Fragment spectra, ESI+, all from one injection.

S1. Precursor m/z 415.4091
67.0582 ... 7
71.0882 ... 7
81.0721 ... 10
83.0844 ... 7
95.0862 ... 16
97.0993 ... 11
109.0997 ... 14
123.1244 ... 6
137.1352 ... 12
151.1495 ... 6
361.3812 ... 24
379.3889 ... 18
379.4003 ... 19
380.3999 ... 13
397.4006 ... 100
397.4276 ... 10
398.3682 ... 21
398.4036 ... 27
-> Low-mass fragments fit 95.0862 C7H11+, 83.0844 C6H11+. No formula scored well. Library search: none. Retention time: 354 s.

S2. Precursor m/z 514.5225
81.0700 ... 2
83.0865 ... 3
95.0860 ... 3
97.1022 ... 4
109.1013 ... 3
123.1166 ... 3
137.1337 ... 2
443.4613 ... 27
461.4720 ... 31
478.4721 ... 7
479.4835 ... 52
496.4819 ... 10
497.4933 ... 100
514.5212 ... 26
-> Mass differences fit NH3 to 497.4933, H2O + NH3 to 479.4835. Candidate ion formulas, none certain: C32H68NO3+ (86% of fragment height). If C32H68NO3+: fragment formulas: 497.4933 C32H65O3+, 479.4835 C32H63O2+, 461.4720 C32H61O+, 443.4613 C32H59+. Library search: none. Retention time: 359 s.

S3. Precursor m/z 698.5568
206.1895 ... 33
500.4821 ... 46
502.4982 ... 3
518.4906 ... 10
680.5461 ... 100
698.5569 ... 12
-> Tentatively the lipid HexCer 34:2;O2 (C40H75NO8, [M+H]+). Estimated probability 0.66. Retention time: 360 s.
Assigned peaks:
  m/z 206.1895 C14H24N+
  m/z 500.4821 C34H62NO+ loss of C6H14O7
  m/z 518.4906 C34H64NO2+ loss of C6H12O6
  m/z 680.5461 C40H74NO7+ loss of H2O
  m/z 698.5569 C40H76NO8+ (precursor)

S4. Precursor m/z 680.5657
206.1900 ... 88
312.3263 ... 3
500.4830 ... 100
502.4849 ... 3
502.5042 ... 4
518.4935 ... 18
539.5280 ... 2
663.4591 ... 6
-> Candidate ion formulas, none certain: C37H78NO9+ (85% of fragment height). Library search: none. Retention time: 363 s.

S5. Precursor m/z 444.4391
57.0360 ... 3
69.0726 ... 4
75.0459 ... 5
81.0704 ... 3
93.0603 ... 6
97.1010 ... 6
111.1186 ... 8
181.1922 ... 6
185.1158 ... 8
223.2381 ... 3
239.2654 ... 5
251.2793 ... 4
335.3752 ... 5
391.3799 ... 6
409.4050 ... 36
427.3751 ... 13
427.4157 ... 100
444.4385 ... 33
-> Best ion formula, uncertain: C27H58NO3+. A better scan would help confirm this. Estimated probability 0.67. Retention time: 374 s.
Assigned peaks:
  m/z 97.1010 C7H13+
  m/z 409.4050 C27H53O2+ loss of H2O + NH3
  m/z 427.4157 C27H55O3+ loss of NH3
  m/z 444.4385 C27H58NO3+ (precursor)
Structure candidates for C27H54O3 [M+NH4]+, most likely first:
  0.10 omega-hydroxyheptacosanoic acid, O=C(O)CCCCCCCCCCCCCCCCCCCCCCCCCCO
  0.90 none of these

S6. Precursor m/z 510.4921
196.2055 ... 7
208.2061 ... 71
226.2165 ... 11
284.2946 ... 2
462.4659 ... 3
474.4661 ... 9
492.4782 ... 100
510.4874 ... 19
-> Tentatively the lipid Cer 32:1;O2 (C32H63NO3, [M+H]+). Estimated probability 0.69. Retention time: 376 s.
Assigned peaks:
  m/z 196.2055 C13H26N+
  m/z 208.2061 C14H26N+
  m/z 226.2165 C14H28NO+
  m/z 474.4661 C32H60NO+ loss of 2 H2O
  m/z 492.4782 C32H62NO2+ loss of H2O
  m/z 510.4874 C32H64NO3+ (precursor)

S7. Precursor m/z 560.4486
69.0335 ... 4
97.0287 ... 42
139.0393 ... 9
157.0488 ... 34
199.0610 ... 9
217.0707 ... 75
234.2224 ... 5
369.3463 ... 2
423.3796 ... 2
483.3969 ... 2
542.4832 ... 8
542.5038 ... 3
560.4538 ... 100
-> Low-mass fragments fit 139.0393 C7H7O3+, 97.0287 C5H5O2+. No formula scored well. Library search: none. Retention time: 379 s.

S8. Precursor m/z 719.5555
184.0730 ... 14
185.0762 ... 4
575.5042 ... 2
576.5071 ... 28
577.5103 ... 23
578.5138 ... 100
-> Candidate ion formulas, none certain: C40H76N2NaO7+ (100% of fragment height). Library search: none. Retention time: 387 s.

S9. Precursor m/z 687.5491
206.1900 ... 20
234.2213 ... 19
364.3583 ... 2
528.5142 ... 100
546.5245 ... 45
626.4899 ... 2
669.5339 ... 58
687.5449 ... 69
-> Probably PE-Cer 36:2;O2, C38H75N2O6P, as [M+H]+. Estimated probability 0.75. Retention time: 389 s.
Assigned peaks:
  m/z 206.1900 C14H24N+
  m/z 234.2213 C16H28N+
  m/z 528.5142 C36H66NO+ loss of C2H10NO5P
  m/z 546.5245 C36H68NO2+ loss of C2H8NO4P
  m/z 669.5339 C38H74N2O5P+ loss of H2O
  m/z 687.5449 C38H76N2O6P+ (precursor)

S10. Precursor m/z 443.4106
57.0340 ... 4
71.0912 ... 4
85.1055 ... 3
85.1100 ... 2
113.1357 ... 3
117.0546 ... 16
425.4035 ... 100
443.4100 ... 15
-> Best ion formula, uncertain: C27H55O4+. This ion alone may not settle the call. Retention time: 391 s.

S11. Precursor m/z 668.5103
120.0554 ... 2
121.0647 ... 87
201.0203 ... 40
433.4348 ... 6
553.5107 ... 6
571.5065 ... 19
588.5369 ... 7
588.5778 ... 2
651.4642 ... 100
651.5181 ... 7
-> Best ion formula, uncertain: C38H70NO8+. Retention time: 392 s.

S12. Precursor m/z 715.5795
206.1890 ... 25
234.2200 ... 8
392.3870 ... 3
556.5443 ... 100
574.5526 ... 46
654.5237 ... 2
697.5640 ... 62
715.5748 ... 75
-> Best ion formula, uncertain: C40H80N2O6P+. A better scan would help confirm this. Estimated probability 0.61. Retention time: 430 s.
Assigned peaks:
  m/z 206.1890 C14H24N+
  m/z 234.2200 C16H28N+
  m/z 556.5443 C38H70NO+ loss of C2H10NO5P
  m/z 574.5526 C38H72NO2+ loss of C2H8NO4P
  m/z 697.5640 C40H78N2O5P+ loss of H2O
  m/z 715.5748 C40H80N2O6P+ (precursor)

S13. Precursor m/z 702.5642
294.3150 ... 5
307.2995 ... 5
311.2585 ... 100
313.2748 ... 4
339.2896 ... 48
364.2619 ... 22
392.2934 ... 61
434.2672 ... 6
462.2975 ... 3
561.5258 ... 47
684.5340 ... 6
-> Candidate ion formulas, none certain: C43H76NO6+ (94% of fragment height). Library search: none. Retention time: 435 s.

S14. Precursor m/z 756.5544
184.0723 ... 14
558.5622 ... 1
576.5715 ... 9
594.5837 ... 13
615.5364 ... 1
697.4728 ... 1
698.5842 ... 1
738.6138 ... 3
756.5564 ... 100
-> Best ion formula, uncertain: C42H79NO8P+. Estimated probability 0.81. Retention time: 435 s.
Assigned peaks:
  m/z 184.0723 C5H15NO4P+
  m/z 558.5622 C38H72NO+ loss of C4H7O7P
  m/z 576.5715 C38H74NO2+ loss of C4H5O6P
  m/z 594.5837 C38H76NO3+ loss of C4H3O5P
  m/z 615.5364 C40H71O4+ loss of C2H8NO4P
  m/z 756.5564 C42H79NO8P+ (precursor)

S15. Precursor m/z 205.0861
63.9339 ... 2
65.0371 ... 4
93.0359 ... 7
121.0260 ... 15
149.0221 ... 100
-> Likely Monobutyl phthalate, CCCCOC(=O)c1ccccc1C(=O)O or a close isomer (C12H14O4, [M+H-H2O]+). Estimated probability 0.81. Retention time: 439 s.
Assigned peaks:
  m/z 149.0221 C8H5O3+ loss of C4H8
Structure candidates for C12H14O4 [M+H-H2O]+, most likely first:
  0.39 Monobutyl phthalate, CCCCOC(=O)c1ccccc1C(=O)O
  0.61 none of these

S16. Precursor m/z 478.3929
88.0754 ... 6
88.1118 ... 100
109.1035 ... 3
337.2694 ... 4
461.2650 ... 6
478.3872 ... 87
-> Best ion formula, uncertain: C29H52NO4+. A better scan would help confirm this. Estimated probability 0.63. Retention time: 440 s.
Assigned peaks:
  m/z 88.0754 C4H10NO+
  m/z 88.1118 C5H14N+
  m/z 478.3872 C29H52NO4+ (precursor)

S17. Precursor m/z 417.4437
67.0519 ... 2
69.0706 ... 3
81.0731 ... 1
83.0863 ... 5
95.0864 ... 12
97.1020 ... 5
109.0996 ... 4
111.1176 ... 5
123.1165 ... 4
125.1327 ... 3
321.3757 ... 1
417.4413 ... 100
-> Low-mass fragments fit 125.1327 C9H17+, 123.1165 C9H15+, 111.1176 C8H15+, 83.0863 C6H11+, 69.0706 C5H9+. No formula scored well. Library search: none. Retention time: 442 s.

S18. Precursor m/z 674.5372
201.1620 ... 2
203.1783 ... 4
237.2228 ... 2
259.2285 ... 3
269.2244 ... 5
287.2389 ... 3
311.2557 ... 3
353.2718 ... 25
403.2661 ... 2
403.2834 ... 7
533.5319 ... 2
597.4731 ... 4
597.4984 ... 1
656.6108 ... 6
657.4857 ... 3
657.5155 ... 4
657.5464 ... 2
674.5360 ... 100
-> Best ion formula, uncertain: C41H72NO6+. Estimated probability 0.66. Retention time: 455 s.
Assigned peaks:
  m/z 203.1783 C15H23+
  m/z 259.2285 C18H29N+•
  m/z 269.2244 C20H29+
  m/z 311.2557 C19H35O3+
  m/z 353.2718 C24H35NO+•
  m/z 403.2834 C25H39O4+
  m/z 597.4731 C38H63NO4+•
  m/z 674.5360 C41H72NO6+ (precursor)

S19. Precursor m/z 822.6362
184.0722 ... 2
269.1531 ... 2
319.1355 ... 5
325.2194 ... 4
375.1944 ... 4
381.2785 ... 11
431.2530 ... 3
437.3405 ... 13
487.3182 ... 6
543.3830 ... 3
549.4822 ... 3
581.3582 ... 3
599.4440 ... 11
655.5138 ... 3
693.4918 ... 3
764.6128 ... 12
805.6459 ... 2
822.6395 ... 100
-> Tentatively the lipid PC O-40:5 (C48H88NO7P, [M+H]+). This ion alone may not settle the call. Estimated probability 0.63. Retention time: 456 s.
Assigned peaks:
  m/z 184.0722 C5H15NO4P+
  m/z 269.1531 C18H21O2+
  m/z 381.2785 C26H37O2+
  m/z 431.2530 C22H40O6P+
  m/z 487.3182 C26H48O6P+
  m/z 543.3830 C30H56O6P+
  m/z 581.3582 C32H54O7P+
  m/z 599.4440 C34H64O6P+
  m/z 822.6395 C48H89NO7P+ (precursor)

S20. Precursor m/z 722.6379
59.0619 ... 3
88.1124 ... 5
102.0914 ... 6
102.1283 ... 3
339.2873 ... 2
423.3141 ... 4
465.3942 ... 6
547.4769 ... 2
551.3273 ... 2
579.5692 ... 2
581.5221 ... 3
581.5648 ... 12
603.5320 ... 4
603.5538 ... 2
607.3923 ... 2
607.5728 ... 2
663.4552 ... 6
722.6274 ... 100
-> Low-mass fragments fit 102.1283 C6H16N+, 102.0914 C5H12NO+, 88.1124 C5H14N+. No formula scored well. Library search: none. Retention time: 483 s.

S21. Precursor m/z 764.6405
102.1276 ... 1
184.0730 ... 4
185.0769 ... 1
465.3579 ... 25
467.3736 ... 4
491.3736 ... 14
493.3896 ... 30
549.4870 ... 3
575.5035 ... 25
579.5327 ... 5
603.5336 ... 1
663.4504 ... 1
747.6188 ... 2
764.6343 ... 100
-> C46H86NO7+; most likely C46H82O7 as [M+NH4]+. No structure assigned. Class: Glycerolipids. Estimated probability 0.92. Retention time: 486 s.
Assigned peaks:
  m/z 184.0730 C9H12O4+•
  m/z 465.3579 C28H49O5+
  m/z 467.3736 C28H51O5+
  m/z 491.3736 C30H51O5+
  m/z 493.3896 C30H53O5+
  m/z 549.4870 C35H65O4+
  m/z 575.5035 C37H67O4+ loss of C9H19NO3
  m/z 579.5327 C37H71O4+ loss of C9H15NO3
  m/z 764.6343 C46H86NO7+ (precursor)

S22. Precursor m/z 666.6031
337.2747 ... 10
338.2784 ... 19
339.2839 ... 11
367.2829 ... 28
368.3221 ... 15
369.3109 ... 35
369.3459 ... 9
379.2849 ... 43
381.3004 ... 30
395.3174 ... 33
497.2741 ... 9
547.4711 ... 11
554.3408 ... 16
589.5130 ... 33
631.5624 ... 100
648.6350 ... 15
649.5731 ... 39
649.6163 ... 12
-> C41H80NO5+; most likely C41H76O5 as [M+NH4]+. No structure assigned. Retention time: 490 s.

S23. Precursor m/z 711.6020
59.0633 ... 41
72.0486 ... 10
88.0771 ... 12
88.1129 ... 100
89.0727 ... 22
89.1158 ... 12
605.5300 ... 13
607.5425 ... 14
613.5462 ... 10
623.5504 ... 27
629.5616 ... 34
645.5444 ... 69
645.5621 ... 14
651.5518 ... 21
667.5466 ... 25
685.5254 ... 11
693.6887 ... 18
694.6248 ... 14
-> Low-mass fragments fit 88.1129 C5H14N+. No formula scored well. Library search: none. Retention time: 508 s.

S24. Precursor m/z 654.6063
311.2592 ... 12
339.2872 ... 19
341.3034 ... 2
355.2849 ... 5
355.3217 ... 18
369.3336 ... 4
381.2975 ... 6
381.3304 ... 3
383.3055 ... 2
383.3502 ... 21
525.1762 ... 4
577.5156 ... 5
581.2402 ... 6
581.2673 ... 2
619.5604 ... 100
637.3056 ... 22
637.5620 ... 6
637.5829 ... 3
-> The ion is C40H80NO5+. A better scan would help confirm this. Retention time: 523 s.

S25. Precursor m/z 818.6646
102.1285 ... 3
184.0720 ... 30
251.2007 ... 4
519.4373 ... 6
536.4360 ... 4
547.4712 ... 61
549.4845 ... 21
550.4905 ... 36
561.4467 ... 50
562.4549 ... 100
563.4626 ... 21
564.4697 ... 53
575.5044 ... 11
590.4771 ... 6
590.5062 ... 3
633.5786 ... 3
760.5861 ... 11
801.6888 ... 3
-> Probably PC 38:0, C46H92NO8P, as [M+H]+. Estimated probability 0.73. Retention time: 536 s.
Assigned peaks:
  m/z 184.0720 C5H15NO4P+
  m/z 251.2007 C16H27O2+
  m/z 549.4845 C35H65O4+
  m/z 562.4549 C31H65NO5P+
  m/z 760.5861 C42H83NO8P+ loss of C4H10

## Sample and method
Organism or sample type: Aedes albopictus
Time: 11 days post-oviposition
Material: eggs
Method: QTOF positive mode
Treatment: short day photoperiod (8h light:16h dark), diapause
Title: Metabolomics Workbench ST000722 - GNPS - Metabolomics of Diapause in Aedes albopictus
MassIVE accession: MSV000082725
